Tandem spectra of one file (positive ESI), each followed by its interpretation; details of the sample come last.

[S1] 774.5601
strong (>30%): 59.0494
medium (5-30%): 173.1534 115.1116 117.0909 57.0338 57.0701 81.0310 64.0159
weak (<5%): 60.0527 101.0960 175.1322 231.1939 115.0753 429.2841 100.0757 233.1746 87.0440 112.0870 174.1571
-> By mass alone: 173.1534 C10H21O2+, 117.0909 C6H13O2+, 115.1116 C7H15O+, 59.0494 C3H7O+, 57.0701 C4H9+, 57.0338 C3H5O+. Formula: undetermined. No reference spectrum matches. Eluted at 11.1 min.

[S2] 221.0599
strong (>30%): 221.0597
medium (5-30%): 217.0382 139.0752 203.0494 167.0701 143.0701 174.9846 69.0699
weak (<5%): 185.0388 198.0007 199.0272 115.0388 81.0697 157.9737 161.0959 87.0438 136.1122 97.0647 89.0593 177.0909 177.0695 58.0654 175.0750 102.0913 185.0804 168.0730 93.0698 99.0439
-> Precursor loses H2O to 203.0494, 2 H2O to 185.0388, CO2 to 177.0695. By mass alone: 143.0701 C7H11O3+, 115.0388 C5H7O3+, 102.0913 C5H12NO+, 99.0439 C5H7O2+, 97.0647 C6H9O+, 89.0593 C4H9O2+, 87.0438 C4H7O2+, 81.0697 C6H9+, 69.0699 C5H9+, 58.0654 C3H8N+. Commonly read as 89.0593 (polyethylene glycol unit), though other structures fit. Formula: undetermined. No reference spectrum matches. Eluted at 1.7 min.

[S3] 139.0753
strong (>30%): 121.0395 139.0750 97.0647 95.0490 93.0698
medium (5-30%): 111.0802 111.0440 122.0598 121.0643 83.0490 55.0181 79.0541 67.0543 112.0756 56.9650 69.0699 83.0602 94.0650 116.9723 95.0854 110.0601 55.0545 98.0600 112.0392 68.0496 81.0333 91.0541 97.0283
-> Composition C8H11O2+; not identified further. Confidence 1.00. Eluted at 0.5 min.
Peak assignments: 139.0750 C8H11O2+ (precursor); 121.0643 C8H9O+; 111.0802 C7H11O+; 111.0440 C6H7O2+; 97.0647 C6H9O+; 97.0283 C5H5O2+; 95.0854 C7H11+; 95.0490 C6H7O+; 93.0698 C7H9+; 91.0541 C7H7+; 83.0490 C5H7O+; 81.0333 C5H5O+; 79.0541 C6H7+; 69.0699 C5H9+; 67.0543 C5H7+; 55.0545 C4H7+; 55.0181 C3H3O+

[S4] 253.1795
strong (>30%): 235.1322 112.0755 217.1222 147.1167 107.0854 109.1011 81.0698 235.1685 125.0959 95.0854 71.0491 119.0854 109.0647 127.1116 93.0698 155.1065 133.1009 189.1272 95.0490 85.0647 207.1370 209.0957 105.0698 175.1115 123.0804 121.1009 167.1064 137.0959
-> Likely formula C15H24O3 ([M+H]+, ion C15H25O3+). Confidence 0.92. Eluted at 4.3 min.
Peak assignments: 235.1685 C15H23O2+; 207.1370 C13H19O2+; 189.1272 C13H17O+; 175.1115 C12H15O+; 167.1064 C10H15O2+; 155.1065 C9H15O2+; 147.1167 C11H15+; 137.0959 C9H13O+; 133.1009 C10H13+; 127.1116 C8H15O+; 125.0959 C8H13O+; 123.0804 C8H11O+; 121.1009 C9H13+; 119.0854 C9H11+; 109.1011 C8H13+; 109.0647 C7H9O+; 107.0854 C8H11+; 105.0698 C8H9+; 95.0854 C7H11+; 95.0490 C6H7O+; 93.0698 C7H9+; 85.0647 C5H9O+; 81.0698 C6H9+; 71.0491 C4H7O+

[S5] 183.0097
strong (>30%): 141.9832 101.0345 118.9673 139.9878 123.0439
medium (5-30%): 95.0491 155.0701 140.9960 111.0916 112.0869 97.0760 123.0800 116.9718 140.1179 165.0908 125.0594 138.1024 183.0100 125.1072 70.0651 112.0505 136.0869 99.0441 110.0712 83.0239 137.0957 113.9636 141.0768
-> By mass alone: 123.0439 C7H7O2+, 95.0491 C6H7O+. Formula: undetermined. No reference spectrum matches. Eluted at 10.3 min.

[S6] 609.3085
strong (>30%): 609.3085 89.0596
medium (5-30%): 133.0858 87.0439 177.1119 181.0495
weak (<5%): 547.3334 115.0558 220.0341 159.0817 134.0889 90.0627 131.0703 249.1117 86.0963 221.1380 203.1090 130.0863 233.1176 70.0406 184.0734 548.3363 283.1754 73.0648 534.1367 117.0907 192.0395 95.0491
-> Likely formula C26H50O14 ([M+Na]+, ion C26H50NaO14+). This ion alone may not settle the call. Confidence 0.87. Eluted at 3.2 min.
Peak assignments: 609.3085 C26H50NaO14+ (precursor); 181.0495 C9H9O4+; 177.1119 C8H17O4+; 133.0858 C6H13O3+; 131.0703 C6H11O3+; 89.0596 C4H9O2+; 87.0439 C4H7O2+

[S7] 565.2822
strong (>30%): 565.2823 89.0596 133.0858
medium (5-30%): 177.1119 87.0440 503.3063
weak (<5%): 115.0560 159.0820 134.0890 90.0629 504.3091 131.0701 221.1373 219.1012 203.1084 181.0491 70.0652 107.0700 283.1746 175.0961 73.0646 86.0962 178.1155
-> Likely formula C24H46O13 ([M+Na]+, ion C24H46NaO13+). This ion alone may not settle the call. Confidence 0.86. Eluted at 3.1 min.
Peak assignments: 565.2823 C24H46NaO13+ (precursor); 221.1373 C10H21O5+; 219.1012 C13H15O3+; 177.1119 C8H17O4+; 133.0858 C6H13O3+; 131.0701 C6H11O3+; 89.0596 C4H9O2+; 87.0440 C4H7O2+

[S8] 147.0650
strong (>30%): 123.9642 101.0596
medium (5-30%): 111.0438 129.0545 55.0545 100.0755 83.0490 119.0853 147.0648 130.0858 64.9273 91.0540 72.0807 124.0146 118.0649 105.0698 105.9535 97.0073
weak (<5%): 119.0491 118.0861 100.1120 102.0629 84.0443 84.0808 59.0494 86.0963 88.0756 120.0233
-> Composition C6H11O4+; not identified further. Eluted at 0.8 min.

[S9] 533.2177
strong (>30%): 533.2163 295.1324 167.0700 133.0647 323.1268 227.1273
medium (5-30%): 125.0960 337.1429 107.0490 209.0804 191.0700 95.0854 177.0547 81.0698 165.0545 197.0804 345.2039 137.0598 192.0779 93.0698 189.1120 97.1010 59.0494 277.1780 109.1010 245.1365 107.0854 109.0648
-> By mass alone: 137.0598 C8H9O2+, 125.0960 C8H13O+, 109.1010 C8H13+, 109.0648 C7H9O+, 107.0854 C8H11+, 107.0490 C7H7O+, 97.1010 C7H13+, 95.0854 C7H11+, 93.0698 C7H9+, 81.0698 C6H9+, 59.0494 C3H7O+. Candidate ion formulas, none certain: C32H29N4O4+, score 0.29; C31H33O8+, score 0.08. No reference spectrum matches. Eluted at 5.7 min.

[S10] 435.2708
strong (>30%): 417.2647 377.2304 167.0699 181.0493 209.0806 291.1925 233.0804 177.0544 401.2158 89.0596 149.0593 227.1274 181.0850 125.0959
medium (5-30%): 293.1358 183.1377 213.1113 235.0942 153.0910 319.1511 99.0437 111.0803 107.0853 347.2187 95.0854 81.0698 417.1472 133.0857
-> By mass alone: 153.0910 C9H13O2+, 133.0857 C6H13O3+, 125.0959 C8H13O+, 111.0803 C7H11O+, 107.0853 C8H11+, 99.0437 C5H7O2+, 95.0854 C7H11+, 89.0596 C4H9O2+, 81.0698 C6H9+. Commonly read as 133.0857 (polyethylene glycol unit), 89.0596 (polyethylene glycol unit), though other structures fit. Formula: undetermined. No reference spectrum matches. Eluted at 4.7 min.

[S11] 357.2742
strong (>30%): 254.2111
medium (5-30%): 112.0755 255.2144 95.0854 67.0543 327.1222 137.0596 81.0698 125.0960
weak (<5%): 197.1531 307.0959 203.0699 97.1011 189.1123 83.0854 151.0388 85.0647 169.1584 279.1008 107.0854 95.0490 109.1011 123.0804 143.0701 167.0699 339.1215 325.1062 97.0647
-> Best ion formula, uncertain: C19H37N2O4+. Confidence 0.65. Eluted at 4.3 min.
Chance of each structure for C19H36N2O4 [M+H]+: CCCCCCCC(=O)CCCC(=O)NCCC[N+](C)(C)CC(=O)[O-] (in silico) 11%; not listed 89%
Peak assignments: 254.2111 C15H28NO2+; 197.1531 C12H21O2+; 137.0596 C8H9O2+; 125.0960 C8H13O+; 112.0755 C6H10NO+; 95.0854 C7H11+; 81.0698 C6H9+; 67.0543 C5H7+

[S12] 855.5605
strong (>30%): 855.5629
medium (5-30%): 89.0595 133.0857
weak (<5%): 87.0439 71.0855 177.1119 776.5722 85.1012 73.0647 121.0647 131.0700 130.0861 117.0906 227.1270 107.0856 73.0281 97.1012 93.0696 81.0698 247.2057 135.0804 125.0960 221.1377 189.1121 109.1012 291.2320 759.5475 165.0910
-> Best ion formula, uncertain: C41H84NaO16+. This ion alone may not settle the call. Confidence 0.71. Eluted at 6.8 min.
Peak assignments: 855.5629 C41H84NaO16+ (precursor); 247.2057 C17H27O+; 227.1270 C12H19O4+; 221.1377 C10H21O5+; 189.1121 C9H17O4+; 177.1119 C8H17O4+; 135.0804 C9H11O+; 133.0857 C6H13O3+; 131.0700 C6H11O3+; 125.0960 C8H13O+; 121.0647 C8H9O+; 117.0906 C6H13O2+; 107.0856 C8H11+; 97.1012 C7H13+; 93.0696 C7H9+; 89.0595 C4H9O2+; 87.0439 C4H7O2+; 85.1012 C6H13+; 81.0698 C6H9+; 73.0647 C4H9O+; 73.0281 C3H5O2+; 71.0855 C5H11+

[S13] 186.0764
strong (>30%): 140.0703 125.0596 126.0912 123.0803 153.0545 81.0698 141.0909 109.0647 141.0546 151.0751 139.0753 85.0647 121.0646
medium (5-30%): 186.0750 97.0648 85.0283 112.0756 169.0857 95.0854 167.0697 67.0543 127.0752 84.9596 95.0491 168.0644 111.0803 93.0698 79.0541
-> Likely formula C8H11NO4 ([M+H]+, ion C8H12NO4+). Confidence 0.70. Eluted at 0.6 min.
Peak assignments: 186.0750 C8H12NO4+ (precursor); 168.0644 C8H10NO3+; 141.0546 C7H9O3+; 140.0703 C7H10NO2+; 127.0752 C7H11O2+; 125.0596 C7H9O2+; 112.0756 C6H10NO+; 111.0803 C7H11O+; 109.0647 C7H9O+; 97.0648 C6H9O+; 95.0854 C7H11+; 95.0491 C6H7O+; 93.0698 C7H9+; 85.0647 C5H9O+; 85.0283 C4H5O2+; 81.0698 C6H9+; 79.0541 C6H7+; 67.0543 C5H7+

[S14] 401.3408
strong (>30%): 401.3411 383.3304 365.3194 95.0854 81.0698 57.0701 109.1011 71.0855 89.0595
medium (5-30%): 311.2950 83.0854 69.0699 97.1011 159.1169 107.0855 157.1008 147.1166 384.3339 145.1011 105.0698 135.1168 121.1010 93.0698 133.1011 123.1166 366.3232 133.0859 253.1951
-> Likely 7-Oxocholesterol, CC(C)CCCC(C)C1CCC2C3C(=O)C=C4CC(O)CCC4(C)C3CCC12C or a close isomer (C27H44O2, [M+H]+). Likely class: Steroids and steroid derivatives. Confidence 0.74. Eluted at 8.2 min.
Chance of each structure for C27H44O2 [M+H]+: 7-Oxocholesterol, CC(C)CCCC(C)C1CCC2C3C(=O)C=C4CC(O)CCC4(C)C3CCC12C 22%; CC(C)CCCC(C)C1CCC2C3C(=O)C4OC45CCCCC5(C)C3CCC12C 6%; 7-Dehydrocholesterol 5,6-oxide, CC(C)CCCC(C)C1CCC2C3=CC4OC45CC(O)CCC5(C)C3CCC21C 4%; not listed 68%
Peak assignments: 401.3411 C27H45O2+ (precursor); 383.3304 C27H43O+; 365.3194 C27H41+; 311.2950 C20H39O2+; 159.1169 C12H15+; 157.1008 C12H13+; 147.1166 C11H15+; 145.1011 C11H13+; 135.1168 C10H15+; 133.1011 C10H13+; 123.1166 C9H15+; 121.1010 C9H13+; 109.1011 C8H13+; 107.0855 C8H11+; 105.0698 C8H9+; 97.1011 C7H13+; 95.0854 C7H11+; 93.0698 C7H9+; 83.0854 C6H11+; 81.0698 C6H9+; 71.0855 C5H11+; 69.0699 C5H9+; 57.0701 C4H9+

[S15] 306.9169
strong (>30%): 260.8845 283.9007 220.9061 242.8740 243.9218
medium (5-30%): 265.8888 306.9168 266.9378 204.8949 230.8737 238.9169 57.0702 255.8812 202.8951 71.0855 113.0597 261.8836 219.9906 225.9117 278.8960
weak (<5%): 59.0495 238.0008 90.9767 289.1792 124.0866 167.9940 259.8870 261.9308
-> Reads as inorganic or metal-containing ion. Confidence 0.80. Eluted at 12.1 min.

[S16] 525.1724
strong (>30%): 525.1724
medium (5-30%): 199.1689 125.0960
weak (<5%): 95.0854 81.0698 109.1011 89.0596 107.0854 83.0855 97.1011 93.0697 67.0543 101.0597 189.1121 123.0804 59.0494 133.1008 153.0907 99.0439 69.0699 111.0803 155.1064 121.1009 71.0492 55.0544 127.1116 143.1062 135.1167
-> Likely formula C26H30O10 ([M+Na]+, ion C26H30NaO10+). This ion alone may not settle the call. Confidence 0.74. Eluted at 6.2 min.
Peak assignments: 525.1724 C26H30NaO10+ (precursor); 199.1689 C12H23O2+; 189.1121 C9H17O4+; 155.1064 C9H15O2+; 153.0907 C9H13O2+; 143.1062 C8H15O2+; 135.1167 C10H15+; 133.1008 C10H13+; 127.1116 C8H15O+; 125.0960 C8H13O+; 123.0804 C8H11O+; 121.1009 C9H13+; 111.0803 C7H11O+; 109.1011 C8H13+; 107.0854 C8H11+; 101.0597 C5H9O2+; 99.0439 C5H7O2+; 97.1011 C7H13+; 95.0854 C7H11+; 93.0697 C7H9+; 89.0596 C4H9O2+; 83.0855 C6H11+; 81.0698 C6H9+; 71.0492 C4H7O+; 69.0699 C5H9+; 67.0543 C5H7+; 59.0494 C3H7O+; 55.0544 C4H7+

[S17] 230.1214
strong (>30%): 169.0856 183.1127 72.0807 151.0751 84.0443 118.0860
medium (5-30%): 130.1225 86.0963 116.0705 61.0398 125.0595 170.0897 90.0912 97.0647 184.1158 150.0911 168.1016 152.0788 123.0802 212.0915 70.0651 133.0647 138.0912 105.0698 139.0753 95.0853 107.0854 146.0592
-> Likely formula C10H16N2O4 ([M+H]+, ion C10H17N2O4+). Likely class: Carboxylic acids and derivatives. What was isolated is the M+1 isotope of that ion. Confidence 0.83. Eluted at 0.8 min.

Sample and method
Acquired on: Q Exactive
Preparation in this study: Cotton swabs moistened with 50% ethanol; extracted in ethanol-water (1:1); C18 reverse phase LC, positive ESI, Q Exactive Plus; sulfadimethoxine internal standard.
Run details: run type: pooled QC; method: C18 positive ESI Q Exactive Plus
Data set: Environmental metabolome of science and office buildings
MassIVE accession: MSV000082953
